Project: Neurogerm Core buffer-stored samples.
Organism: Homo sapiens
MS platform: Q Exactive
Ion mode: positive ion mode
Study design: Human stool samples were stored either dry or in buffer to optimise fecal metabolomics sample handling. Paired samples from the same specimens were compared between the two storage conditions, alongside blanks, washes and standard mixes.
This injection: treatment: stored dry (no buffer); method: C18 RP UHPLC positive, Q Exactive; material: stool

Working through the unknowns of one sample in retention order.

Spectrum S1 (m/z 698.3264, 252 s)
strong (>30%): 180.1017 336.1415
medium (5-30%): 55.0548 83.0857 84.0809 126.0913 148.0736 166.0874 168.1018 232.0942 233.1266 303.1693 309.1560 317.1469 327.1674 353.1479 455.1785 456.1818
Fragments with one fitting formula: 126.0913 C7H12NO+, 84.0809 C5H10N+, 83.0857 C6H11+, 55.0548 C4H7+.

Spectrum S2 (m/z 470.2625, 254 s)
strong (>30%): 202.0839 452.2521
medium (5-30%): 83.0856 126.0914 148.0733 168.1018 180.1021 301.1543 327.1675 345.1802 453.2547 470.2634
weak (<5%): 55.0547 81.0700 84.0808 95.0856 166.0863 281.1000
Mass differences fit H2O to 452.2521. Fragments with one fitting formula: 126.0914 C7H12NO+, 83.0856 C6H11+. Formula candidates: C24H37N3NaO5+ (score 0.30, explains 94%); C26H36N3O5+ (score 0.14, explains 87%).

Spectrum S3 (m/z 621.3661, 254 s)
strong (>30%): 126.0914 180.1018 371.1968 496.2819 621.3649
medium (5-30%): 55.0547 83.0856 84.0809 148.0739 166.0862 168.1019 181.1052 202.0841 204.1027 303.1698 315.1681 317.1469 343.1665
Ion formula probably C35H49N4O6+.
Assigned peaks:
- 621.3649 C35H49N4O6+ (precursor)
- 496.2819 C28H38N3O5+
- 371.1968 C21H27N2O4+
- 343.1665 C19H23N2O4+
- 317.1469 C12H21N4O6+
- 315.1681 C15H25NO6+•
- 303.1698 C17H23N2O3+
- 204.1027 C12H14NO2+
- 180.1018 C10H14NO2+
- 168.1019 C9H14NO2+
- 166.0862 C9H12NO2+
- 126.0914 C7H12NO+
- 84.0809 C5H10N+
- 83.0856 C6H11+
- 55.0547 C4H7+

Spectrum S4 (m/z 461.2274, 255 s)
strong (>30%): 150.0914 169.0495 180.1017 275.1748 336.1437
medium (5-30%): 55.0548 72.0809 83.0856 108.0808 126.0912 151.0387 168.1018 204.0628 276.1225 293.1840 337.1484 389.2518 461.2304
Fragments with one fitting formula: 150.0914 C9H12NO+, 108.0808 C7H10N+, 83.0856 C6H11+, 72.0809 C4H10N+, 55.0548 C4H7+. Formula candidates: C24H33N2O7+ (score 0.39, explains 94%).

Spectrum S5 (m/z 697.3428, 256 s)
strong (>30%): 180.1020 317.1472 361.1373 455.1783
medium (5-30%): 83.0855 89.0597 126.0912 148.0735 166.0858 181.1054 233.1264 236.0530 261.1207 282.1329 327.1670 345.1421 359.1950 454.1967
Ion formula probably C36H49N4O10+.
Assigned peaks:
- 455.1783 C19H27N4O9+
- 454.1967 C24H28N3O6+
- 359.1950 C20H27N2O4+
- 327.1670 C14H23N4O5+
- 282.1329 C14H20NO5+
- 180.1020 C10H14NO2+
- 166.0858 C9H12NO2+
- 126.0912 C7H12NO+
- 83.0855 C6H11+

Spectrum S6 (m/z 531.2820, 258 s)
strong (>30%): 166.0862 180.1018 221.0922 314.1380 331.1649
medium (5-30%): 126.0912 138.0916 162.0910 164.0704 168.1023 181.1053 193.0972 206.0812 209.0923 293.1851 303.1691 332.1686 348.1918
Fragments with one fitting formula: 138.0916 C8H12NO+. Formula candidates: C32H39N2O5+ (score 0.15, explains 93%); C27H39N4O7+ (score 0.11, explains 100%).

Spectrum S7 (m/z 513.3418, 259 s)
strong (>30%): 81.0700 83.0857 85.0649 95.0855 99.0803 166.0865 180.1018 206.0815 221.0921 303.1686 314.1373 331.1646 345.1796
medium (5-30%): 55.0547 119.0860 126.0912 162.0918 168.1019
Fragments with one fitting formula: 119.0860 C9H11+, 95.0855 C7H11+, 85.0649 C5H9O+, 83.0857 C6H11+, 81.0700 C6H9+, 55.0547 C4H7+.

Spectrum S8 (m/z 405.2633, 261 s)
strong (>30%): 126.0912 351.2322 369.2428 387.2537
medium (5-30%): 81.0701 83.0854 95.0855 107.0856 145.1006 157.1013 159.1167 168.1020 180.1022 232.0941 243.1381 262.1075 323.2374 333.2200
C24H37O5+; most likely C24H36O5 as [M+H]+. No structure assigned. Likely class: Steroids and steroid derivatives.
Ranked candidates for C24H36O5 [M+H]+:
- 12alpha-hydroxy-3,7-diketocholanic acid, CC(CCC(=O)O)C1CCC2C3C(=O)CC4CC(=O)CCC4(C)C3CC(O)C12C 0.15
- 3alpha,12alpha-Dihydroxy-6-oxo-5beta-chol-7-en-24-oic Acid, CC(CCC(=O)O)C1CCC2C3=CC(=O)C4CC(O)CCC4(C)C3CC(O)C21C 0.09
- 6,7-diketolithocholic acid, CC(CCC(=O)O)C1CCC2C3C(=O)C(=O)C4CC(O)CCC4(C)C3CCC12C 0.04
- 3alpha-Hydroxy-1,7-dioxo-5beta-cholan-24-oic Acid, CC(CCC(=O)O)C1CCC2C3C(=O)CC4CC(O)CC(=O)C4(C)C3CCC12C 0.04
- 2beta,3beta-Dihydroxy-6-oxo-5alpha-chol-7-en-24-oic acid, CC(CCC(=O)O)C1CCC2C3=CC(=O)C4CC(O)C(O)CC4(C)C3CCC21C 0.03
- not listed 0.65
Assigned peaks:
- 387.2537 C24H35O4+ loss of H2O
- 369.2428 C24H33O3+ loss of 2 H2O
- 351.2322 C24H31O2+ loss of 3 H2O
- 333.2200 C24H29O+ loss of H8O4
- 323.2374 C23H31O+ loss of CH6O4
- 243.1381 C16H19O2+
- 159.1167 C12H15+
- 157.1013 C12H13+
- 145.1006 C11H13+
- 107.0856 C8H11+
- 95.0855 C7H11+
- 83.0854 C6H11+
- 81.0701 C6H9+

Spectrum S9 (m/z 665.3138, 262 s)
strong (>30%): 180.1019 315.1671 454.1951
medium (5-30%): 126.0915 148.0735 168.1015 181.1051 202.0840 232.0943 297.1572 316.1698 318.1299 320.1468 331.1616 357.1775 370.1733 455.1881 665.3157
Fragments with one fitting formula: 126.0915 C7H12NO+.

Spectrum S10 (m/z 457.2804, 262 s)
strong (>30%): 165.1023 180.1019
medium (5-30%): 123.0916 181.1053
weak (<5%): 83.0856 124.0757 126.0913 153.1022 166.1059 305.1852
Ion formula probably C25H37N4O4+.
Assigned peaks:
- 305.1852 C17H25N2O3+
- 180.1019 C10H14NO2+
- 165.1023 C9H13N2O+
- 126.0913 C7H12NO+
- 123.0916 C7H11N2+

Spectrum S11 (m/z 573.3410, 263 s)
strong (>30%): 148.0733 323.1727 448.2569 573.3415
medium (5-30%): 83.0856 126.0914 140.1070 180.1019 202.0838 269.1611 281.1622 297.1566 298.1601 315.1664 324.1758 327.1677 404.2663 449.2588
Fragments with one fitting formula: 140.1070 C8H14NO+, 126.0914 C7H12NO+, 83.0856 C6H11+.

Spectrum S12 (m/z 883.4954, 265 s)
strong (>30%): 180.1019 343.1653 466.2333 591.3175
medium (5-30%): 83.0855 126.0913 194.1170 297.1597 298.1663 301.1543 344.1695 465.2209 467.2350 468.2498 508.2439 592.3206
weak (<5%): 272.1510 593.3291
Fragments with one fitting formula: 126.0913 C7H12NO+, 83.0855 C6H11+.

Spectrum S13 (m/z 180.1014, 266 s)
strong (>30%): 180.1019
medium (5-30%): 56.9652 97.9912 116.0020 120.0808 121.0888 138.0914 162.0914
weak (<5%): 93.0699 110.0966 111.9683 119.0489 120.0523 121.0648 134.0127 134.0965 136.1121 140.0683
Composition C10H14NO2+; not identified further. Possibly formed in the source.
Assigned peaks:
- 180.1019 C10H14NO2+ (precursor)
- 162.0914 C10H12NO+ loss of H2O
- 138.0914 C8H12NO+ loss of C2H2O
- 136.1121 C9H14N+ loss of CO2
- 134.0965 C9H12N+ loss of CH2O2
- 121.0888 C8H11N+•
- 121.0648 C8H9O+ loss of C2H5NO
- 120.0808 C8H10N+ loss of C2H4O2
- 119.0489 C8H7O+ loss of C2H7NO
- 110.0966 C7H12N+ loss of C3H2O2
- 93.0699 C7H9+ loss of C3H5NO2

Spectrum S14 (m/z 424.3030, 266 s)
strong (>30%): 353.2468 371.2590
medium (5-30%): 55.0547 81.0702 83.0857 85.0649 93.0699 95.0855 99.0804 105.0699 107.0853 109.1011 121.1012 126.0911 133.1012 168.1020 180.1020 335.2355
Ion formula probably C24H42NO5+. This scan alone may not settle the call.
Assigned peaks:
- 371.2590 C24H35O3+ loss of 2 H2O + NH3
- 353.2468 C24H33O2+ loss of H9NO3
- 335.2355 C24H31O+ loss of H11NO4
- 180.1020 C10H14NO2+
- 168.1020 C9H14NO2+
- 133.1012 C10H13+
- 121.1012 C9H13+
- 109.1011 C8H13+
- 107.0853 C8H11+
- 105.0699 C8H9+
- 99.0804 C6H11O+
- 95.0855 C7H11+
- 93.0699 C7H9+
- 85.0649 C5H9O+
- 83.0857 C6H11+
- 81.0702 C6H9+
- 55.0547 C4H7+

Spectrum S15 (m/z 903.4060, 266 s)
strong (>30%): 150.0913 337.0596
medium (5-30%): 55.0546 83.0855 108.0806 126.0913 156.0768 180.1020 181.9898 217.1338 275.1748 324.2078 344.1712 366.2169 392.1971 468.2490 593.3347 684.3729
Fragments with one fitting formula: 150.0913 C9H12NO+, 126.0913 C7H12NO+, 108.0806 C7H10N+, 83.0855 C6H11+, 55.0546 C4H7+.

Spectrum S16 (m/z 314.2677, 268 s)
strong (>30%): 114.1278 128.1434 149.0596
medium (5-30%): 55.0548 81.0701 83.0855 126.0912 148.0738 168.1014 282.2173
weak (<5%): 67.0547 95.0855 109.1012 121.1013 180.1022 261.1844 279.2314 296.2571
Ion formula probably C18H36NO3+.
Assigned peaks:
- 296.2571 C18H34NO2+ loss of H2O
- 279.2314 C18H31O2+ loss of H2O + NH3
- 168.1014 C9H14NO2+
- 128.1434 C8H18N+
- 126.0912 C7H12NO+
- 114.1278 C7H16N+
- 109.1012 C8H13+
- 95.0855 C7H11+
- 83.0855 C6H11+
- 81.0701 C6H9+
- 67.0547 C5H7+
- 55.0548 C4H7+

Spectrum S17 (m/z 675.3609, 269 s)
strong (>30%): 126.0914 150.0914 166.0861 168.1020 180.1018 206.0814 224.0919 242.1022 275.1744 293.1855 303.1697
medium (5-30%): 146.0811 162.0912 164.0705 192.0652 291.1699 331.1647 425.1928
Fragments with one fitting formula: 150.0914 C9H12NO+, 146.0811 C6H12NO3+, 126.0914 C7H12NO+.

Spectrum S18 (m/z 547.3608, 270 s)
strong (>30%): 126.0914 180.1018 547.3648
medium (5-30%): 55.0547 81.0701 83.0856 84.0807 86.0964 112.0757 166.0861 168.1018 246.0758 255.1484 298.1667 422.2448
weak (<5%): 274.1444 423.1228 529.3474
Fragments with one fitting formula: 126.0914 C7H12NO+, 112.0757 C6H10NO+, 86.0964 C5H12N+, 84.0807 C5H10N+, 83.0856 C6H11+, 81.0701 C6H9+, 55.0547 C4H7+. Commonly read as 86.0964 (leucine or isoleucine immonium), 84.0807 (lysine or pipecolate immonium), though other structures fit.

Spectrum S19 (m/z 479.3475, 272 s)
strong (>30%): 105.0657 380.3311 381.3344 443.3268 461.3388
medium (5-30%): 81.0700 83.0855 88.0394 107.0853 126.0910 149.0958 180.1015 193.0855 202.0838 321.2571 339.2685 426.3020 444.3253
C27H47N2O5+; most likely C27H46N2O5 as [M+H]+. No structure assigned. Likely class: Steroids and steroid derivatives.
Assigned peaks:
- 461.3388 C27H45N2O4+ loss of H2O
- 443.3268 C27H43N2O3+ loss of 2 H2O
- 426.3020 C27H40NO3+ loss of 2 H2O + NH3
- 381.3344 C24H45O3+ loss of C3H2N2O2
- 339.2685 C24H35O+
- 321.2571 C24H33+
- 193.0855 C11H13O3+
- 180.1015 C10H14NO2+
- 149.0958 C10H13O+
- 126.0910 C7H12NO+
- 107.0853 C8H11+
- 105.0657 C3H9N2O2+
- 88.0394 C3H6NO2+
- 83.0855 C6H11+
- 81.0700 C6H9+

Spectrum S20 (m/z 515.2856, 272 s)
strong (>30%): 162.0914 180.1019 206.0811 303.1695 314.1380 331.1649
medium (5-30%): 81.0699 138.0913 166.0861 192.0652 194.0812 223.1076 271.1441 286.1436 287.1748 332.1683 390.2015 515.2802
Fragments with one fitting formula: 138.0913 C8H12NO+, 81.0699 C6H9+. Formula candidates: C27H39N4O6+ (score 0.10, explains 100%).

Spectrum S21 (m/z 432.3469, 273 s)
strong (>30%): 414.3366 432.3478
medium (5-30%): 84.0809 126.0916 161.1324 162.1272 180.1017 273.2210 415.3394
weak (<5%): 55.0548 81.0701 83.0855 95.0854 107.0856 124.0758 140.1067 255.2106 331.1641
Tentatively CC1CNC2C(C)C3C(CC4C5CCC6CC(O)CCC6(C)C5CCC43C)OC2(O)C1 or a related isomer (C27H45NO3, [M+H]+). Likely class: Steroids and steroid derivatives.
Ranked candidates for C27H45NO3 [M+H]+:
- CC1CNC2C(C)C3C(CC4C5CCC6CC(O)CCC6(C)C5CCC43C)OC2(O)C1 0.35
- CC1CNC2(CC1O)OC1CC3C4CCC5CC(O)CCC5(C)C4CCC3(C)C1C2C 0.06
- Peimine, CC1CCC2N(C1)CC1C3CC4C(CC(O)C5CC(O)CCC54C)C3CCC1C2(C)O 0.03
- not listed 0.56
Assigned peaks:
- 432.3478 C27H46NO3+ (precursor)
- 414.3366 C27H44NO2+ loss of H2O
- 273.2210 C19H29O+
- 255.2106 C19H27+
- 180.1017 C10H14NO2+
- 162.1272 C11H16N+
- 161.1324 C12H17+
- 140.1067 C8H14NO+
- 126.0916 C7H12NO+
- 84.0809 C5H10N+
- 81.0701 C6H9+

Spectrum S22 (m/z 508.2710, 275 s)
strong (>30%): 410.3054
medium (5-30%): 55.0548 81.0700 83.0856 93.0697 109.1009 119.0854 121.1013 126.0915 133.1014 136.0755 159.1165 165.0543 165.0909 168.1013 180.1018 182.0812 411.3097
Ion formula probably C27H42NO6S+.
Assigned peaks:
- 410.3054 C27H40NO2+ loss of H2O4S
- 182.0812 C9H12NO3+
- 180.1018 C10H14NO2+
- 168.1013 C9H14NO2+
- 165.0909 C10H13O2+
- 165.0543 C9H9O3+
- 159.1165 C12H15+
- 136.0755 C8H10NO+
- 133.1014 C10H13+
- 126.0915 C7H12NO+
- 121.1013 C9H13+
- 119.0854 C9H11+
- 109.1009 C8H13+
- 93.0697 C7H9+
- 83.0856 C6H11+
- 81.0700 C6H9+
- 55.0548 C4H7+

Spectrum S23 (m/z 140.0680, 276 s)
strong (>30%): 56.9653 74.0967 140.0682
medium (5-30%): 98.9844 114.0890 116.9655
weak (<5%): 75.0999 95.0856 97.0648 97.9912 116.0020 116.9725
Unassigned.

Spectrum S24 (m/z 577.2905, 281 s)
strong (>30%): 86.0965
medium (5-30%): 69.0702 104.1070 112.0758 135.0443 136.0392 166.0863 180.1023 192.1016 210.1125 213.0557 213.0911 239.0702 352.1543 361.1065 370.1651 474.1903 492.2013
C33H41N2O7+; most likely C33H40N2O7 as [M+H]+. No structure assigned.
Assigned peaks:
- 492.2013 C28H30NO7+ loss of C5H11N
- 474.1903 C28H28NO6+
- 370.1651 C21H24NO5+
- 361.1065 C22H17O5+
- 352.1543 C21H22NO4+
- 239.0702 C15H11O3+
- 213.0911 C14H13O2+
- 213.0557 C13H9O3+
- 210.1125 C11H16NO3+
- 192.1016 C11H14NO2+
- 180.1023 C10H14NO2+
- 166.0863 C9H12NO2+
- 136.0392 C7H6NO2+
- 135.0443 C8H7O2+
- 112.0758 C6H10NO+
- 104.1070 C5H14NO+
- 86.0965 C5H12N+
- 69.0702 C5H9+

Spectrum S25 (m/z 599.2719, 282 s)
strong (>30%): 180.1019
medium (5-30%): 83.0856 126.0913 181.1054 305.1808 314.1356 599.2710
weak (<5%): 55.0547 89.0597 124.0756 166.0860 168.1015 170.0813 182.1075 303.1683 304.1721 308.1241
C33H40N2NaO7+; most likely C33H40N2O7 as [M+Na]+. No structure assigned. Another ion of the same compound would help confirm this.
Assigned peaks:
- 599.2710 C33H40N2NaO7+ (precursor)
- 314.1356 C16H21NNaO4+
- 304.1721 C12H27NNaO6+
- 180.1019 C10H14NO2+
- 168.1015 C9H14NO2+
- 126.0913 C7H12NO+
- 124.0756 C7H10NO+
- 83.0856 C6H11+
- 55.0547 C4H7+
